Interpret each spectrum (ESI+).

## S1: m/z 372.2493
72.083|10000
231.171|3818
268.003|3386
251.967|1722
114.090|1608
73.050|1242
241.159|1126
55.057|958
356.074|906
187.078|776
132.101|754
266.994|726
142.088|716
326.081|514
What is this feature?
Ion C18H34N3O5+, likely [M+H]+ of C18H33N3O5; structure open. Much of the strong signal is not assigned to this ion. Elutes at 14.9 min.

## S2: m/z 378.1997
378.200|10000 C19H28N3O5+ precursor
120.082|1294 C8H10N+
360.214|1226
153.091|1110 C9H13O2+
289.181|1098 C18H25O3+ (CH3N3O2 lost)
171.102|986 C9H15O3+
227.107|973 C15H15O2+
223.111|964 C16H15O+
253.127|913
139.071|846 C3H11N2O4+
193.121|798 C10H15N3O+•
129.071|652
223.095|643 C10H13N3O3+•
155.104|626
What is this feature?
Tentative composition C19H28N3O5+. The call may need more than this one scan. Elutes at 14.9 min.
Chance of each structure for C19H27N3O5 [M+H]+: Tyr-Pro-Val, CC(C)C(NC(=O)C1CCCN1C(=O)C(N)Cc1ccc(O)cc1)C(=O)O (0.40); something else (0.60)

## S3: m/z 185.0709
167.060|10000 C11H7N2+ (H2O lost)
140.048|8418
185.071|6973 C11H9N2O+ precursor
130.065|2141 C9H8N+ (C2HNO lost)
113.037|1903
166.054|1008 C11H6N2+•
141.048|963
77.039|836 C6H5+
103.056|706
157.078|653
114.033|619
70.065|533
115.052|371
88.017|326
Which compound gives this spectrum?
Tentative composition C11H9N2O+. The call may need more than this one scan. Elutes at 14.9 min.

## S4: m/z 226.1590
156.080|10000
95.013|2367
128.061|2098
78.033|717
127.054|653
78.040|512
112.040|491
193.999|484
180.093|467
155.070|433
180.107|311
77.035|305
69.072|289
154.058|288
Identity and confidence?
By mass alone: 127.054 C10H7+, 78.033 C5H4N+. Formula: undetermined. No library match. Elutes at 14.9 min.

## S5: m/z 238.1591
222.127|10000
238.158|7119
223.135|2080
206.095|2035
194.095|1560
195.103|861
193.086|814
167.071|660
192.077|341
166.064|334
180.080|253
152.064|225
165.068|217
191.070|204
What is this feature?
Ranked ion formulas (unconfirmed): C17H20N+ (43% of fragment height). The first would be C17H19N as [M+H]+. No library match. Elutes at 15.0 min.

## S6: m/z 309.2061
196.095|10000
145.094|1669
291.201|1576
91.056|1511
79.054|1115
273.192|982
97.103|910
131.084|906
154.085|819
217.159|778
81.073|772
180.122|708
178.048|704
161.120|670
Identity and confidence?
Ion formula C18H29O4+; adduct and structure open. A better scan would help confirm this. Elutes at 15.0 min.

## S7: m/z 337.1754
120.080|10000 C8H10N+
144.103|6602 C7H14NO2+
166.086|6499 C9H12NO2+
86.097|4021 C5H12N+
291.173|2025
76.039|1311 C2H6NO2+
132.077|1182
150.051|969
149.064|966
69.069|920 C5H9+
203.121|902
187.071|865 C7H11N2O4+
88.040|742 C3H6NO2+
103.052|723
Identity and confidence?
Ion C17H25N2O5+, likely [M+H]+ of C17H24N2O5; structure open. Class: Carboxylic acids and derivatives. Elutes at 15.0 min.
Chance of each structure for C17H24N2O5 [M+H]+: CC(C)CC(NC(=O)CO)C(=O)NC(Cc1ccccc1)C(=O)O (in silico) (0.17); something else (0.83)

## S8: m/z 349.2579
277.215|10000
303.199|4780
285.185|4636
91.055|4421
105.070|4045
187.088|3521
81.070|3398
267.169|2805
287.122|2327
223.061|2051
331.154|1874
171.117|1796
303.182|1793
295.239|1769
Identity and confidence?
Tentative composition C18H37O6+. The call may need more than this one scan. Elutes at 15.0 min.

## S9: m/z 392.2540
120.082|10000 C8H10N+
233.163|6074
149.023|4109 C8H5O3+
86.098|3845
261.159|3088 C15H21N2O2+
279.168|2903
285.114|2053
150.027|1968
374.094|1176
392.250|1032
107.044|629
327.132|628
253.079|553
295.164|522 C15H23N2O4+ (C6H11N lost)
Best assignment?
Ion C21H34N3O4+, likely [M+H]+ of C21H33N3O4; structure open. A better scan would help confirm this. Elutes at 15.0 min.
Chance of each structure for C21H33N3O4 [M+H]+: Phe-Leu-Leu, CC(C)CC(NC(=O)C(CC(C)C)NC(=O)C(N)Cc1ccccc1)C(=O)O (0.16); Leu-Phe-Leu, CC(C)CC(N)C(=O)NC(Cc1ccccc1)C(=O)NC(CC(C)C)C(=O)O (0.09); Phe-Ile-Leu, CCC(C)C(NC(=O)C(N)Cc1ccccc1)C(=O)NC(CC(C)C)C(=O)O (0.08); Phe-Leu-Ile, CCC(C)C(NC(=O)C(CC(C)C)NC(=O)C(N)Cc1ccccc1)C(=O)O (0.07); Ile-Phe-Leu, CCC(C)C(N)C(=O)NC(Cc1ccccc1)C(=O)NC(CC(C)C)C(=O)O (0.07); something else (0.53)

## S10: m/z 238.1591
222.128|10000 C16H16N+ (CH4 lost)
238.160|6548 C17H20N+ precursor
223.136|2218 C16H17N+•
206.097|1687
194.097|1447 C14H12N+ (C3H8 lost)
193.088|1130
195.103|789
167.073|638
192.081|396
220.111|284
152.060|273
166.064|264
207.101|251
165.069|250
Annotation?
Ion C17H20N+, likely [M+H]+ of C17H19N; structure open. Elutes at 15.0 min.

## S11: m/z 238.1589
222.127|10000 C16H16N+ (CH4 lost)
238.159|6333 C17H20N+ precursor
223.135|2002 C16H17N+•
206.095|1713
194.096|1296 C14H12N+ (C3H8 lost)
193.088|1038
195.104|714
167.071|497
192.080|362
207.104|308
180.080|251
166.065|207
220.108|202
Annotation?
Ion C17H20N+, likely [M+H]+ of C17H19N; structure open. Elutes at 15.0 min.

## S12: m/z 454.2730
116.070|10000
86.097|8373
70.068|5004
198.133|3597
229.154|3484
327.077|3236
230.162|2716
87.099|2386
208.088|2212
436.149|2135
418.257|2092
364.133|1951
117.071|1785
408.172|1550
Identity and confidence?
By mass alone: 116.070 C5H10NO2+, 86.097 C5H12N+. Commonly read as 86.097 (leucine or isoleucine immonium), though other structures fit. Formula: undetermined. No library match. Elutes at 15.0 min.

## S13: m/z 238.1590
222.128|10000 C16H16N+ (CH4 lost)
238.160|7358 C17H20N+ precursor
223.135|1891 C16H17N+•
206.097|1804
193.090|1530
194.098|1215 C14H12N+ (C3H8 lost)
207.104|523
195.104|459
167.074|436
192.084|419
220.110|416
152.062|275
208.115|217
166.065|207
Identity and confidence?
Ion C17H20N+, likely [M+H]+ of C17H19N; structure open. Elutes at 15.0 min.

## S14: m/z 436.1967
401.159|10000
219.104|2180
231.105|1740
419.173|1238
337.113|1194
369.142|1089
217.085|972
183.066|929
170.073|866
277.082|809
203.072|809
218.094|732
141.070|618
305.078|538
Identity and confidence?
Losses from the precursor: NH3 to 419.173, H2O + NH3 to 401.159. By mass alone: 141.070 C11H9+. Formula: undetermined. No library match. Elutes at 15.0 min.

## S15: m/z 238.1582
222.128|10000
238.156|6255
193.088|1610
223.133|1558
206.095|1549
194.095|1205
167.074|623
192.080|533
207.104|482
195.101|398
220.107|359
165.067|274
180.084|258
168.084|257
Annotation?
Ranked ion formulas (unconfirmed): C17H20N+ (40% of fragment height). The first would be C17H19N as [M+H]+. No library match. Elutes at 15.1 min.

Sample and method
Source given for the study: vinegar
Acquired on: Agilent 5977B,  TripleTOF5600
Material: commercial vinegar
Title: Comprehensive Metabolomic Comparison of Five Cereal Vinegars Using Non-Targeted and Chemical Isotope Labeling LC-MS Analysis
